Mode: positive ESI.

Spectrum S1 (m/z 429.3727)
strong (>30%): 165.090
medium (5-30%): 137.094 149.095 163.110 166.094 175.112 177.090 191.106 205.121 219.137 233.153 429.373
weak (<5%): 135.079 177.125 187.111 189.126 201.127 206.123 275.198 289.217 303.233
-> Ion C29H49O2+, likely [M+H]+ of C29H48O2; structure open. Elutes at 641 s.
Candidates for C29H48O2 [M+H]+, with the chance of each: C=C(C)CCCC(C)CCCC(C)CCCC1(C)CCc2c(C)c(O)c(C)c(C)c2O1 0.30; C=C(C)C(CCC(C)CCCC(C)C)CCC1(C)CCc2c(C)c(O)c(C)c(C)c2O1 0.03; none of these 0.67

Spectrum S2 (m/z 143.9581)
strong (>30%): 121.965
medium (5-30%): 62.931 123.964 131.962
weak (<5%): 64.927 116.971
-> Reads as inorganic or metal-containing ion. Elutes at 699 s.

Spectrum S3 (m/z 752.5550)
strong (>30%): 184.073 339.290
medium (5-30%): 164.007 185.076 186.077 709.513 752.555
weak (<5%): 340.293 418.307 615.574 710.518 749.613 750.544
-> Tentative composition C43H79NO7P+. Elutes at 617 s.

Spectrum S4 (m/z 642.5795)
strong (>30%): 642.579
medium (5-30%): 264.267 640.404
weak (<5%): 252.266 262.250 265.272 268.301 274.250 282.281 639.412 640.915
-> A weak lead: Cer 40:2;O2, C40H77NO3, [M+Na]+. Another ion of the same compound would help confirm this. Elutes at 782 s.

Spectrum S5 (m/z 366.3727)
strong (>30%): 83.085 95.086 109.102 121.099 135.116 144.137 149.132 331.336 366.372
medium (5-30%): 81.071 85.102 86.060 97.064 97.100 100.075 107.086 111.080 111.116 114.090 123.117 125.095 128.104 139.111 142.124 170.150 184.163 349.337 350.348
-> Tentative composition C24H48NO+. Elutes at 621 s.

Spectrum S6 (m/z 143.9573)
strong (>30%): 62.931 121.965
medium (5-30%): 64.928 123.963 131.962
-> Reads as inorganic or metal-containing ion. Elutes at 720 s.

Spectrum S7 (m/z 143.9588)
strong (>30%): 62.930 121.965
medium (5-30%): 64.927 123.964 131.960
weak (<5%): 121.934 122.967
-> Reads as inorganic or metal-containing ion. Elutes at 715 s.

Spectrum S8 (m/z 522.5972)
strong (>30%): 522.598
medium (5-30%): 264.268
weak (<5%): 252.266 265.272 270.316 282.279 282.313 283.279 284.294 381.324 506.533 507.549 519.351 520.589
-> Ion formula C36H76N+; adduct and structure open. A better scan would help confirm this. Elutes at 686 s.

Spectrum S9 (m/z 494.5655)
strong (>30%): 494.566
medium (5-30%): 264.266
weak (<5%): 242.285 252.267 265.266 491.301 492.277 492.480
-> Tentative composition C34H72N+. Elutes at 656 s.

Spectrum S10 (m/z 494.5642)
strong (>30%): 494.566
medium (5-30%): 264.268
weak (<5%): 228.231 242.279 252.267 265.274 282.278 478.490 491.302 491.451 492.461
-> Tentative composition C34H72N+. A better scan would help confirm this. Elutes at 654 s.

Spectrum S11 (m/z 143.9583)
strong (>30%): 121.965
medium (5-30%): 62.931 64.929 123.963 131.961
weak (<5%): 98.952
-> Reads as inorganic or metal-containing ion. Elutes at 753 s.

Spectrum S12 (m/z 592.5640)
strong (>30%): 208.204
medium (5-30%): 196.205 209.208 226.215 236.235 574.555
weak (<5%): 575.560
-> A weak lead: Cer 38:2;O2, C38H73NO3, [M+H]+. Elutes at 726 s.

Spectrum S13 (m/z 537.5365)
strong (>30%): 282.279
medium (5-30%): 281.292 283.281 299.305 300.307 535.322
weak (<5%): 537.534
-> Fragments: 299.305 C18H39N2O+, 282.279 C18H36NO+. Tentatively N-[2-(hexadecanoylamino)ethyl]hexadecanamide, CCCCCCCCCCCCCCCC(=O)NCCNC(=O)CCCCCCCCCCCCCCC or a related isomer (C34H68N2O2, [M+H]+). Elutes at 716 s.
Candidates for C34H68N2O2 [M+H]+, with the chance of each: N-[2-(hexadecanoylamino)ethyl]hexadecanamide, CCCCCCCCCCCCCCCC(=O)NCCNC(=O)CCCCCCCCCCCCCCC 0.68; none of these 0.32

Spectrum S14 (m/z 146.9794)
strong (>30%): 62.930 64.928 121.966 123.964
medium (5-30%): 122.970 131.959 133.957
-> Reads as inorganic or metal-containing ion. Elutes at 763 s.

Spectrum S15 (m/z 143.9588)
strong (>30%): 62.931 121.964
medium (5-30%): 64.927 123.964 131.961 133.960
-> Reads as inorganic or metal-containing ion. Elutes at 757 s.

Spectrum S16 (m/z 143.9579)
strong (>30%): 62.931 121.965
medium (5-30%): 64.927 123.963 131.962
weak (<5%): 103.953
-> Reads as inorganic or metal-containing ion. Elutes at 705 s.

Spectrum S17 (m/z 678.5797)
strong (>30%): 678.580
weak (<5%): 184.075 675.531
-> Tentative composition C38H81NO6P+. A better scan would help confirm this. Elutes at 734 s.

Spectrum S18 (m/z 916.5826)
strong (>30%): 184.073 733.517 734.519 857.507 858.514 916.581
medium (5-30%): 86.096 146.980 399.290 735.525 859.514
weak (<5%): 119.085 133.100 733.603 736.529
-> Precursor loses C3H9N to 857.507. Ion C53H84NNaO8P+, likely [M+Na]+ of C53H84NO8P; structure open. Likely class: Glycerophospholipids. Elutes at 615 s.

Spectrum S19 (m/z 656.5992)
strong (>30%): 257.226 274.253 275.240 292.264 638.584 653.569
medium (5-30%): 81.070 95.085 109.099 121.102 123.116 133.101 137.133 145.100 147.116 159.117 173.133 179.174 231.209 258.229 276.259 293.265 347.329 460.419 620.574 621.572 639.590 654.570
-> Precursor loses H2O to 638.584, 2 H2O to 620.574. Fragment formulas: 638.584 C43H76NO2+, 292.264 C19H34NO+, 274.253 C19H32N+, 257.226 C19H29+. A weak lead: Cer 43:5;O2, C43H77NO3, [M+H]+. Elutes at 732 s.

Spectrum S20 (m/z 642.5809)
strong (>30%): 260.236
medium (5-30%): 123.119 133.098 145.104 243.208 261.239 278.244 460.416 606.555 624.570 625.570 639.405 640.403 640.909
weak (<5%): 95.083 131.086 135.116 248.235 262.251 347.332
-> Precursor loses H2O to 624.570. A weak lead: Cer 42:5;O2, C42H75NO3, [M+H]+. Elutes at 718 s.

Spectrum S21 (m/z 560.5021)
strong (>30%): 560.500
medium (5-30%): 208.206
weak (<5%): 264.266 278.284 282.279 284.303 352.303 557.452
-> Tentative composition C36H66NO3+. A better scan would help confirm this. Elutes at 685 s.
Candidates for C36H65NO3 [M+H]+, with the chance of each: CCCCCCCCCCCCCCCCCCCCCCCCCCCC(=O)NCCc1ccc(O)c(O)c1 (in silico) 0.13; none of these 0.87

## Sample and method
Source given for the study: food metagenome
Mass spectrometer: maXis
Preparation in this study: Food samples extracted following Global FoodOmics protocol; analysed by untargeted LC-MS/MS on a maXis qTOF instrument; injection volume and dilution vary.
Material: xs trout 15
Method: dilution 1x
Study: GFOP - subsets - Qemistree
